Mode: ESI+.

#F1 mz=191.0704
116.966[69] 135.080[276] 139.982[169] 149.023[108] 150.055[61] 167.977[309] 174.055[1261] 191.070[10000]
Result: Likely calcium adduct ion: CaC5H15N2O3+. Confidence 0.74. Elutes at 6.2 min.

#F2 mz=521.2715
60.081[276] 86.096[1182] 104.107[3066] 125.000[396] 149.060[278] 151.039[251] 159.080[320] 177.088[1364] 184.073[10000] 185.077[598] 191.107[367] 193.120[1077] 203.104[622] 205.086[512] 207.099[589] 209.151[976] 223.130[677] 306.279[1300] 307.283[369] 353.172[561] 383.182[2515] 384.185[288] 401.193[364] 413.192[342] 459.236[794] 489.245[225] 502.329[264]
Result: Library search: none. No formula scored well. Small ions: 104.107 C5H14NO+, 86.096 C5H12N+. Often a marker: 104.107 (choline); isomers are possible. Elutes at 6.3 min.

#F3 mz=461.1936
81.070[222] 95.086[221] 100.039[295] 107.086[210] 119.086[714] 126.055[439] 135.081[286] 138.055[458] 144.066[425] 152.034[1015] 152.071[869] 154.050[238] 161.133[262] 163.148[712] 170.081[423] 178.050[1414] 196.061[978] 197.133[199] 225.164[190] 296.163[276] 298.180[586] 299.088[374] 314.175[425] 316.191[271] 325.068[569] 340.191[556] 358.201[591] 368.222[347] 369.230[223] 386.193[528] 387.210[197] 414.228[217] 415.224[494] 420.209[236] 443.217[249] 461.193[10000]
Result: Ion formula probably C26H30NaO6+. A better scan would help confirm this. Elutes at 6.2 min.

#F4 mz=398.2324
81.070[1332] [C6H9+] 84.044[3167] [C4H6NO+] 102.055[2910] [C4H8NO2+] 105.070[1665] [C8H9+] 119.086[1504] [C9H11+] 126.055[2134] [C6H8NO2+] 135.044[1194] [C8H7O2+] 138.055[1169] [C7H8NO2+] 145.101[1099] [C11H13+] 152.034[4429] [C7H6NO3+] 152.070[1202] [C8H10NO2+] 159.117[2434] [C12H15+] 161.133[1620] [C12H17+] 166.086[2681] [C9H12NO2+] 170.045[4333] [C7H8NO4+] 173.133[4102] [C13H17+] 187.148[1309] [C14H19+] 188.055[10000] 192.102[1531] [C11H14NO2+] 199.148[1626] [C15H19+] 201.164[2299] [C15H21+] 210.113[5156] [C11H16NO3+] 213.164[1383] [C16H21+] 225.164[1109] [C17H21+] 227.179[2969] [C17H23+] 229.195[5996] [C17H25+] 237.164[1223] [C18H21+] 255.175[1217] [C18H23O+] 326.211[1953] [C21H28NO2+] 336.196[1749] [C22H26NO2+] 343.178[2194] [C20H25NO4+•] 354.206[1863] [C22H28NO3+] 370.237[7905] [C23H32NO3+] 371.241[1478] 380.221[2297] [C24H30NO3+] 398.232[8940] [C24H32NO4+ (precursor)]
Result: Likely formula C24H31NO4 ([M+H]+, ion C24H32NO4+). Class: Pyrrolines. Confidence 0.90. Elutes at 6.3 min.
Ranked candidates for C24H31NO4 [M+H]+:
Altercrasin E, CC=CC1C=C2C=CC3CC(C)CCC3C2(C)C(=O)C12C(=O)NC(C(C)O)C2=O: 0.15
CC=CC=CC1C=CC2CC(C)C=CC2C1(C)C(O)=C1C(=O)NC(C(C)O)C1=O (in silico): 0.10
not listed: 0.75

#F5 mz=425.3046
59.049[540] [C3H7O+] 69.070[1127] [C5H9+] 71.086[1345] [C5H11+] 81.070[1613] [C6H9+] 83.086[776] [C6H11+] 93.070[482] [C7H9+] 95.086[1121] [C7H11+] 97.065[490] [C6H9O+] 99.080[457] [C6H11O+] 107.086[826] [C8H11+] 109.101[946] [C8H13+] 119.085[441] [C9H11+] 121.101[444] [C9H13+] 123.117[755] [C9H15+] 133.101[437] [C10H13+] 137.096[433] [C9H13O+] 145.101[452] [C11H13+] 171.081[571] [C12H11O+] 173.096[1377] [C12H13O+] 201.127[1646] [C14H17O+] 227.144[465] [C16H19O+] 229.122[587] [C15H17O2+] 239.142[454] [C17H19O+] 257.154[1459] [C17H21O2+] 265.158[610] [C19H21O+] 267.175[525] [C19H23O+] 283.170[930] [C19H23O2+] 293.189[491] 307.204[438] 319.205[553] 325.216[592] [C22H29O2+] 367.262[444] [C25H35O2+] 385.235[732] 389.283[538] [C28H37O+] 407.298[1515] 425.305[10000] [C28H41O3+ (precursor)]
Result: Ion formula probably C28H41O3+. Confidence 0.59. Elutes at 6.2 min.

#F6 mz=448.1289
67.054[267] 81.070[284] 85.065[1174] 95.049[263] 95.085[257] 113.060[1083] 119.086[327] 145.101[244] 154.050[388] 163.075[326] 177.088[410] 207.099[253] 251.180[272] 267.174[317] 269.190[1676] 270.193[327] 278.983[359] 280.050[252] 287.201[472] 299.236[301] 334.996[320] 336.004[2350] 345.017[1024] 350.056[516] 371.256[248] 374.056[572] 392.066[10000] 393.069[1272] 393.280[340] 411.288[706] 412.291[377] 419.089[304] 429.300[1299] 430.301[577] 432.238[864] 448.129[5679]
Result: Likely metal adduct ion. Confidence 0.50. Elutes at 6.3 min.

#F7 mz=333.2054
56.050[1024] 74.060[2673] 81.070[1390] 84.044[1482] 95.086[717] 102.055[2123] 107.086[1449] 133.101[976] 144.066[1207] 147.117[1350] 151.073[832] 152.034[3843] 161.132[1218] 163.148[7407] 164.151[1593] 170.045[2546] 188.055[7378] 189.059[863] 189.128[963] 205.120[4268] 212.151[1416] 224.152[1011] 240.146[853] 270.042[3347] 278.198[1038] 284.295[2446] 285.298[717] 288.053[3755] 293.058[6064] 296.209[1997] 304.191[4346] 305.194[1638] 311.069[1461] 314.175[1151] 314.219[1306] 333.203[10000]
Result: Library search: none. No formula scored well. Small ions: 163.148 C12H19+, 161.132 C12H17+, 147.117 C11H15+, 133.101 C10H13+, 107.086 C8H11+, 102.055 C4H8NO2+, 95.086 C7H11+, 84.044 C4H6NO+, 81.070 C6H9+, 74.060 C3H8NO+, 56.050 C3H6N+. Often a marker: 84.044 (glutamate or glutamine fragment); isomers are possible. Elutes at 6.3 min.

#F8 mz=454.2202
57.034[392] 57.070[1331] [C4H9+] 67.054[665] [C5H7+] 69.070[2301] [C5H9+] 71.086[1274] [C5H11+] 81.070[1062] [C6H9+] 83.086[789] [C6H11+] 85.101[665] [C6H13+] 93.070[416] [C7H9+] 95.086[1813] [C7H11+] 97.101[439] [C7H13+] 107.049[746] [C7H7O+] 107.085[481] [C8H11+] 109.101[1003] [C8H13+] 121.065[349] 121.101[618] [C9H13+] 123.117[603] [C9H15+] 145.101[394] 154.050[3271] [C7H8NO3+] 163.112[1144] [C11H15O+] 175.123[2351] 177.088[638] [C9H14NaO2+] 201.164[1083] [C15H21+] 207.099[414] [C10H16NaO3+] 266.111[2815] 282.279[382] 309.183[513] [C19H26NaO2+] 313.274[10000] 314.277[1125] 336.194[1022] [C20H27NNaO2+] 353.172[1015] [C20H26NaO4+] 380.183[6924] [C21H27NNaO4+] 381.187[1005] 410.194[372] 413.270[440] 454.220[7827] [C24H33NNaO6+ (precursor)]
Result: Likely formula C24H33NO6 ([M+Na]+, ion C24H33NNaO6+). A better scan would help confirm this. Confidence 0.86. Elutes at 6.3 min.

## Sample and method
Source: Alternaria
Mass spectrometer: Q Exactive
Material: fungal culture extract
Method: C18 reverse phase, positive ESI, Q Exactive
Time: 3 weeks
Extract: ethyl acetate
Data set: Chemical and Genetic Fungal Diversity
